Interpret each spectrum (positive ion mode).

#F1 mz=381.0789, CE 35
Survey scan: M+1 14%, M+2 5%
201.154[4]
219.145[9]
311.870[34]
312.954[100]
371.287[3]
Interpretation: Reads as inorganic or metal-containing ion. Elutes at 405 s.

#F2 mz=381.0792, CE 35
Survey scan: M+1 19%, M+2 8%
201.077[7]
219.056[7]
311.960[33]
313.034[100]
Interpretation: Reads as inorganic or metal-containing ion. This scan alone may not settle the call. Elutes at 406 s.

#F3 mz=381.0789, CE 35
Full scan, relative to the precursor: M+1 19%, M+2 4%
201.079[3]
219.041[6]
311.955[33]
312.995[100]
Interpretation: Reads as inorganic or metal-containing ion. This scan alone may not settle the call. Elutes at 408 s.

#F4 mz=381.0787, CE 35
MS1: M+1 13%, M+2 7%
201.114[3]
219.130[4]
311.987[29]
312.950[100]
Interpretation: Reads as inorganic or metal-containing ion. Elutes at 410 s.

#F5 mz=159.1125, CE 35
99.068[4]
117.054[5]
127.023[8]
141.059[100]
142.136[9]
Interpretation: Ion formula C7H15N2O2+; adduct and structure open. This scan alone may not settle the call. Much of the strong signal is not assigned to this ion. Elutes at 423 s.

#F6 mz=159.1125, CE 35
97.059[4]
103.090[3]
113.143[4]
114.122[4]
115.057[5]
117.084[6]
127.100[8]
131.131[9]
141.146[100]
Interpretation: Ion formula C7H15N2O2+; adduct and structure open. This scan alone may not settle the call. Much of the strong signal is not assigned to this ion. Elutes at 425 s.

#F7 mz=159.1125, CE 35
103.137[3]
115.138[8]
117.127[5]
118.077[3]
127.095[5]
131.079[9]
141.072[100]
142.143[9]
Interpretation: Ion formula C7H15N2O2+; adduct and structure open. This scan alone may not settle the call. Much of the strong signal is not assigned to this ion. The spectrum may be mixed. Elutes at 427 s.

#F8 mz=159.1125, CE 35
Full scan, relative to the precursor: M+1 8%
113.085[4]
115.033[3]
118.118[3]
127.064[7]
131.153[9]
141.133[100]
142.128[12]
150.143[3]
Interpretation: Ion formula C7H15N2O2+; adduct and structure open. This scan alone may not settle the call. Much of the strong signal is not assigned to this ion. Elutes at 428 s.

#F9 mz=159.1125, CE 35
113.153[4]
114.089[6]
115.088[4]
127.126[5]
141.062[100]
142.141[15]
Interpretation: Ion formula C7H15N2O2+; adduct and structure open. This scan alone may not settle the call. Much of the strong signal is not assigned to this ion. Elutes at 433 s.

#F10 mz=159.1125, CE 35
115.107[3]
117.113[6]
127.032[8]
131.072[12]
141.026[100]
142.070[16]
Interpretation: Ion formula C7H15N2O2+; adduct and structure open. This scan alone may not settle the call. Much of the strong signal is not assigned to this ion. Elutes at 436 s.

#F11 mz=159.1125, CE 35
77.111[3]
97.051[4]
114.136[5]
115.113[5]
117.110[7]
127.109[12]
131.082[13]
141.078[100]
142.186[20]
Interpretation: Ion formula C7H15N2O2+; adduct and structure open. This scan alone may not settle the call. Elutes at 438 s.
Annotated peaks: 131.082 C5H11N2O2+ (loss of C2H4)

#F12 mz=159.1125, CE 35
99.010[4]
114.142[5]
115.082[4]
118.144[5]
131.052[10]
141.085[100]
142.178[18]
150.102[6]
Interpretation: Ion formula C7H15N2O2+; adduct and structure open. This scan alone may not settle the call. Much of the strong signal is not assigned to this ion. Elutes at 439 s.

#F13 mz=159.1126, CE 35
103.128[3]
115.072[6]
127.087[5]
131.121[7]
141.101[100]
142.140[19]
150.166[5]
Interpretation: Ion formula C7H15N2O2+; adduct and structure open. This scan alone may not settle the call. Elutes at 441 s.

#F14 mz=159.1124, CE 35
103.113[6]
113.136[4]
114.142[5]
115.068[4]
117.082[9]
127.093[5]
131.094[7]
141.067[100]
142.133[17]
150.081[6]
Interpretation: Ion formula C7H15N2O2+; adduct and structure open. This scan alone may not settle the call. Much of the strong signal is not assigned to this ion. Elutes at 443 s.

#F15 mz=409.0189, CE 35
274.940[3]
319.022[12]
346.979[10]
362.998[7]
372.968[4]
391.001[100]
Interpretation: Reads as inorganic or metal-containing ion. This scan alone may not settle the call. Elutes at 610 s.

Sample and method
Organism listed for the study: Brassica oleracea var. capitata
Acquired on: LTQ-FT (Thermo Fisher Scientific)
Sample metadata: tissue: leaf; organism: Brassica oleracea var. capitata; cultivar: Hatukoi
Dataset: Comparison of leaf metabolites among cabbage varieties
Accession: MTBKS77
